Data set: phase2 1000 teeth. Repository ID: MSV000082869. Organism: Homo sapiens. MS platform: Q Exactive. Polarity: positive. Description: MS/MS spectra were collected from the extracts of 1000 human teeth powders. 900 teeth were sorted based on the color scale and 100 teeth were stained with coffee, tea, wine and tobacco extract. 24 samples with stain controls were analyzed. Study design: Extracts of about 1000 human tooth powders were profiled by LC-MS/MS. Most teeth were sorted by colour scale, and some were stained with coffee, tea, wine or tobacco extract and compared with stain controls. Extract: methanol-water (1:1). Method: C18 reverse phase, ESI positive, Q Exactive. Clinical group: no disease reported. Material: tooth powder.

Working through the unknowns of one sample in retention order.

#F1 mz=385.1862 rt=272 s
strong (>30%): 215.1068 243.1015 275.1275 [C16H19O4+] 293.1380 [C16H21O5+ loss of C3H8O3] 303.1222 [C17H19O5+ loss of C2H10O3]
medium (5-30%): 105.0335 [C7H5O+] 155.0703 [C8H11O3+] 175.0754 [C11H11O2+] 187.1116 [C13H15O+] 233.1172 [C14H17O3+] 235.0965 [C13H15O4+] 247.1327 [C15H19O3+] 271.0963 [C16H15O4+] 307.1527 [C17H23O5+ loss of C2H6O3] 325.1623 335.1487 [C18H23O6+ loss of CH6O2] 367.1743 [C19H27O7+ loss of H2O]
weak (<5%): 147.0804 [C10H11O+]
What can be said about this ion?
Best ion formula, uncertain: C19H29O8+. (p = 0.81)

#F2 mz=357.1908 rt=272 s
strong (>30%): 177.1274 [C12H17O+] 205.1223 [C13H17O2+] 265.1433 [C15H21O4+ loss of C3H8O3]
medium (5-30%): 105.0335 [C7H5O+] 159.1168 [C12H15+] 187.1117 [C13H15O+] 233.1172 237.1486 [C14H21O3+]
weak (<5%): 106.0368 121.1012 [C9H13+] 127.0390 135.0803 149.0962 149.1325 [C11H17+] 215.1068 219.1381 [C14H19O2+] 269.1746 297.1691
Annotation?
Ion C18H29O7+, likely [M+H]+ of C18H28O7; structure open. (p = 0.86)

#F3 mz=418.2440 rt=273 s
strong (>30%): 189.1272 [C13H17O+] 217.1224 [C14H17O2+] 221.1536 [C14H21O2+] 249.1483 277.1430 281.1742 [C16H25O4+] 291.1584 [C17H23O4+] 309.1690 [C17H25O5+] 341.1958 [C18H29O6+ loss of C2H7NO2]
medium (5-30%): 161.1324 [C12H17+] 171.1167 [C13H15+] 203.1065 [C13H15O2+] 231.1379 259.1326 318.1696 [C18H24NO4+] 358.2013 369.1908 [C19H29O7+ loss of CH7NO] 386.1961
Which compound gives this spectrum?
Ion C20H36NO8+, likely [M+NH4]+ of C20H32O8; structure open. (p = 0.91)

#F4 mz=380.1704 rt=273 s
strong (>30%): 172.1119 [C12H14N+] 200.1068 [C13H14NO+] 224.1069 232.1330 [C14H18NO2+] 316.1540 [C18H22NO4+ loss of CH2O2 + H2O] 334.1644 [C18H24NO5+ loss of CH2O2]
medium (5-30%): 108.0807 [C7H10N+] 132.0807 [C9H10N+] 134.0963 [C9H12N+] 214.1225 [C14H16NO+] 216.1019 [C13H14NO2+] 218.1175 [C13H16NO2+] 225.1145 256.1329 [C16H18NO2+] 274.1433 [C16H20NO3+] 284.1275 [C17H18NO3+ loss of C2H8O4] 320.1275 380.1694 [precursor]
Annotation?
Ion C19H26NO7+, likely [M+H]+ of C19H25NO7; structure open. Class: Nucleoside and nucleotide analogues. (p = 0.83).
Structure candidates for C19H25NO7 [M+H]+, most likely first: Bruceolline M, CC(C)(O)C(=O)Cc1cn(C2OC(CO)C(O)C(O)C2O)c2ccccc12 0.38 | not listed 0.62

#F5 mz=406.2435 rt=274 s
strong (>30%): 177.1273 [C12H17O+] 205.1222 [C13H17O2+] 265.1431
medium (5-30%): 233.1171 237.1484 269.1742 [C15H25O4+] 297.1690 [C16H25O5+] 329.1953 [C17H29O6+ loss of C2H7NO2] 357.1906 [C18H29O7+ loss of CH7NO]
weak (<5%): 105.0334 135.0802 187.1116 219.1379
Best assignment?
Ion C19H36NO8+, likely [M+NH4]+ of C19H32O8; structure open. Class: Carboxylic acids and derivatives. (p = 0.96)

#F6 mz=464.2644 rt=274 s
strong (>30%): 107.0855 [C8H11+] 123.0804 [C8H11O+] 153.0910 [C9H13O2+] 181.0859 [C10H13O3+] 245.1383 [C12H21O5+] 464.2672 [precursor]
medium (5-30%): 105.0335 [C7H5O+] 113.0597 [C6H9O2+] 120.0809 [C8H10N+] 125.0961 [C8H13O+] 135.0804 [C9H11O+] 145.1097 160.1121 [C11H14N+] 167.1067 [C10H15O2+] 195.1016 [C11H15O3+] 227.1281 [C12H19O4+] 340.1906 404.2477
What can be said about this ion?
Best ion formula, uncertain: C25H38NO7+. (p = 0.77)

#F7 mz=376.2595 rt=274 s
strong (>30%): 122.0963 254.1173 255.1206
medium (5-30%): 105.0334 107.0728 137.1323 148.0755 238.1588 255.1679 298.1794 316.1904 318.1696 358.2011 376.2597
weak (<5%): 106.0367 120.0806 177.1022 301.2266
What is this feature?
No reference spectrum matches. No formula scored well. Small ions: 137.1323 C10H17+, 122.0963 C8H12N+.

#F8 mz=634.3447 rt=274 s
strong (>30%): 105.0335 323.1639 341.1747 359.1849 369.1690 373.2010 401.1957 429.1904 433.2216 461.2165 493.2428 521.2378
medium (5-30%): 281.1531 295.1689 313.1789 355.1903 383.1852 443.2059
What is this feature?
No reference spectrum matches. No formula scored well.

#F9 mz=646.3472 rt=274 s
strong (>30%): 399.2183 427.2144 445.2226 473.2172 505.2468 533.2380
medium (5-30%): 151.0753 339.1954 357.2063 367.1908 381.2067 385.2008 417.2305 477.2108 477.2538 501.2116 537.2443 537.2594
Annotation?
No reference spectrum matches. No formula scored well.

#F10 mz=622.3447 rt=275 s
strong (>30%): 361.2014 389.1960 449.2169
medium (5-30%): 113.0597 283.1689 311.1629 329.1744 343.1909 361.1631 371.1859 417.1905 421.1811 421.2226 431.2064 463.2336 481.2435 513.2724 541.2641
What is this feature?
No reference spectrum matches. No formula scored well. Small ions: 113.0597 C6H9O2+.

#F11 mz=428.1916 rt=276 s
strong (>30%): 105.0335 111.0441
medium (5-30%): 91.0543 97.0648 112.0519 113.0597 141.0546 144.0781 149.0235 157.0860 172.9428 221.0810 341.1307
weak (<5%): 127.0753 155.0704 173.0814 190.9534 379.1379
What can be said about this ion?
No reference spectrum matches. Tentative formulas, best first: C20H30NO9+ 0.80. If right, neutral C20H26O9, [M+NH4]+. If C20H30NO9+: fragments: 379.1379 C19H23O8+, 221.0810 C12H13O4+, 157.0860 C8H13O3+, 149.0235 C8H5O3+, 141.0546 C7H9O3+, 113.0597 C6H9O2+, 111.0441 C6H7O2+, 105.0335 C7H5O+, 97.0648 C6H9O+, 91.0543 C7H7+.

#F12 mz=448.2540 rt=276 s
strong (>30%): 201.1272 [C14H17O+] 233.1535 [C15H21O2+] 261.1482 321.1692 [C18H25O5+]
medium (5-30%): 173.1324 [C13H17+] 219.1379 [C14H19O2+] 229.1222 [C15H17O2+] 247.1326 279.1585 289.1428 293.1741 307.1533 339.1801 [C18H27O6+] 353.1957 [C19H29O6+ loss of C2H9NO3] 371.2063 [C19H31O7+ loss of C2H7NO2] 399.2012 [C20H31O8+ loss of CH7NO]
weak (<5%): 191.1428 [C13H19O+] 243.1378
Best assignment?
Ion C21H38NO9+, likely [M+NH4]+ of C21H34O9; structure open. (p = 0.97)

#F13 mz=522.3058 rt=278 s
strong (>30%): 203.1431 [C14H19O+] 231.1379 [C15H19O2+] 291.1586 [C17H23O4+] 415.2325 [C21H35O8+] 522.3067 [precursor]
medium (5-30%): 101.0597 [C5H9O2+] 175.1481 [C13H19+] 185.1324 [C14H17+] 259.1326 [C16H19O3+] 263.1639 [C16H23O3+] 320.2011 323.1850 [C18H27O5+] 338.2112 366.2065 370.2378 [C23H32NO3+] 398.2326 430.2588 [C25H36NO5+ loss of C3H8O3] 458.2537 [C26H36NO6+ loss of C2H8O2]
Annotation?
Best ion formula, uncertain: C28H44NO8+. (p = 0.81)

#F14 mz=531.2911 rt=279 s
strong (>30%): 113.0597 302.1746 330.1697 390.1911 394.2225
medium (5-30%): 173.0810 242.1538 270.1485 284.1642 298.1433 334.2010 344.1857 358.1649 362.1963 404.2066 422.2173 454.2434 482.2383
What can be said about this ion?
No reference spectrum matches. No formula scored well. Small ions: 173.0810 C8H13O4+, 113.0597 C6H9O2+.

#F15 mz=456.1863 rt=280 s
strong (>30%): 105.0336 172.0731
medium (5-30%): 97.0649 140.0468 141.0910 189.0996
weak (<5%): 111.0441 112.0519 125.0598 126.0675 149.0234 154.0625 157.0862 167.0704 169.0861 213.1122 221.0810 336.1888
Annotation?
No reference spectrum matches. Tentative formulas, best first: C21H30NO10+ 0.88. If right, neutral C21H26O10, [M+NH4]+. If C21H30NO10+: peaks explained: 221.0810 C12H13O4+, 141.0910 C8H13O2+, 105.0336 C7H5O+, 97.0649 C6H9O+.

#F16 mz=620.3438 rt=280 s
strong (>30%): 287.1638 [C18H23O3+] 315.1586 [C19H23O4+] 347.1854 [C20H27O5+] 375.1802 [C21H27O6+] 499.2538 [C25H39O10+] 620.3433 [precursor]
medium (5-30%): 107.0855 [C8H11+] 134.0964 147.1168 [C11H15+] 175.1118 [C12H15O+] 217.1588 [C15H21O+] 259.1691 [C17H23O2+] 269.1536 [C18H21O2+] 297.1481 [C19H21O3+] 319.1900 [C19H27O4+] 329.1745 [C20H25O4+] 379.2116 [C21H31O6+] 407.2063 [C22H31O7+]
Identity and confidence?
Best ion formula, uncertain: C33H50NO10+. This scan alone may not settle the call. (p = 0.90)

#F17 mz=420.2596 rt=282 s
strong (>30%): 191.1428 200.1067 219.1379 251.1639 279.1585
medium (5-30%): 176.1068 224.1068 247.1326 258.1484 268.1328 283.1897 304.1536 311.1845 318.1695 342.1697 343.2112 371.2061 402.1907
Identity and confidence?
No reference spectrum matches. No formula scored well.

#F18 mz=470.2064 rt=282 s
strong (>30%): 105.0336 [C7H5O+] 155.0704 [C8H11O3+] 187.0966 [C9H15O4+] 453.1811 [C28H25N2O4+ loss of NH3]
medium (5-30%): 127.0754 [C7H11O2+] 331.1439 [C21H19N2O2+] 435.1700 [C28H23N2O3+ loss of H2O + NH3]
weak (<5%): 95.0491 269.1019
Best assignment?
Best ion formula, uncertain: C28H28N3O4+. (p = 0.80)

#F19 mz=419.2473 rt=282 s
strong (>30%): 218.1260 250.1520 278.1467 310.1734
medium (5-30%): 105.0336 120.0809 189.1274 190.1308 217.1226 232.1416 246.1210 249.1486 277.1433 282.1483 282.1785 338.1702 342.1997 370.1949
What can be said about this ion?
Best ion formula, uncertain: C20H36NO8+. The selected precursor is its M+1 isotope peak.

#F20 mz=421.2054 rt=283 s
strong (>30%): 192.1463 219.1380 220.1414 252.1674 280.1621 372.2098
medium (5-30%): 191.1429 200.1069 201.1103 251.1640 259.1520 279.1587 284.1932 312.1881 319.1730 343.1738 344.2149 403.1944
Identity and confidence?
Best ion formula, uncertain: C22H30NO7+. The selected precursor is its M+1 isotope peak.

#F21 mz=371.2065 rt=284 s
strong (>30%): 191.1431 [C13H19O+] 219.1382 [C14H19O2+] 251.1642 [C15H23O3+] 279.1589 [C16H23O4+ loss of C3H8O3]
medium (5-30%): 135.0804 [C9H11O+] 154.0777 [C12H10+•] 163.1483 [C12H19+] 173.1326 [C13H17+] 201.1275 [C14H17O+] 216.9457 247.1330 276.9818 283.1902 [C16H27O4+ loss of C3H4O3]
weak (<5%): 121.1012 133.1011 135.1168 [C10H15+] 198.9350 233.1537 [C15H21O2+]
What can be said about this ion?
Best ion formula, uncertain: C19H31O7+. (p = 0.80)

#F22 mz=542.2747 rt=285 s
strong (>30%): 105.0335 [C7H5O+]
medium (5-30%): 390.2064 [C25H28NO3+] 418.2012 [C26H28NO4+] 478.2224
weak (<5%): 95.0491 163.1117 191.1066 315.1799 400.1909 450.2271
Which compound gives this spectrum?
Best ion formula, uncertain: C28H41NNaO8+. This ion alone may not settle the call. (p = 0.53)

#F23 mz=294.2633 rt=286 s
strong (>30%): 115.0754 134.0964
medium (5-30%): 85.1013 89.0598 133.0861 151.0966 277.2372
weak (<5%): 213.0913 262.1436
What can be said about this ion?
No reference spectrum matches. No formula scored well. Small ions: 151.0966 C6H15O4+, 89.0598 C4H9O2+, 85.1013 C6H13+. Possible markers: 89.0598 (polyethylene glycol unit).

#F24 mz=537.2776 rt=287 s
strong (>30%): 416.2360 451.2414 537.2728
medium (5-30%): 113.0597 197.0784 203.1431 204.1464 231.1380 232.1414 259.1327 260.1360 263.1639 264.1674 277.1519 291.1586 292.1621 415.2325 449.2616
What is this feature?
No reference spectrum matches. No formula scored well. Small ions: 113.0597 C6H9O2+.

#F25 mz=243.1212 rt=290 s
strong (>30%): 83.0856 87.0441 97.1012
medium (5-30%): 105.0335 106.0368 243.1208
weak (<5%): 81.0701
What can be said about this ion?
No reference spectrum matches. No formula scored well. Small ions: 97.1012 C7H13+, 87.0441 C4H7O2+, 83.0856 C6H11+.
